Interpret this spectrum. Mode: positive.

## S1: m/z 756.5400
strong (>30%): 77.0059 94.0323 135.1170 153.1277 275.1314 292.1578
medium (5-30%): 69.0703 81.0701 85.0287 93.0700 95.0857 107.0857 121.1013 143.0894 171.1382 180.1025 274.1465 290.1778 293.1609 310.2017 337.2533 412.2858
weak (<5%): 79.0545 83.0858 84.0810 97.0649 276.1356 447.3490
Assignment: Best ion formula, uncertain: C40H74N3O10+. This ion alone may not settle the call. Confidence 0.67. Eluted at 3.3 min.
Peak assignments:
  412.2858: C26H38NO3+
  337.2533: C24H33O+
  310.2017: C17H28NO4+
  292.1578: C19H20N2O+•
  290.1778: C20H22N2+•
  275.1314: C19H17NO+•
  274.1465: C19H18N2+•
  180.1025: C10H14NO2+
  171.1382: C10H19O2+
  153.1277: C10H17O+
  135.1170: C10H15+
  121.1013: C9H13+
  107.0857: C8H11+
  97.0649: C6H9O+
  95.0857: C7H11+
  93.0700: C7H9+
  85.0287: C4H5O2+
  83.0858: C6H11+
  81.0701: C6H9+
  69.0703: C5H9+

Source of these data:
Organism: Homo sapiens
Instrument: Q Exactive
Preparation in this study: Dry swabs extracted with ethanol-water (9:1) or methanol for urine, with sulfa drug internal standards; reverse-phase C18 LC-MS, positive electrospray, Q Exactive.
Material: urine
Extract: methanol
Method: C18 positive ESI, Q Exactive
Clinical group: healthy
Study: Amerindians UrbanizationGradient
Repository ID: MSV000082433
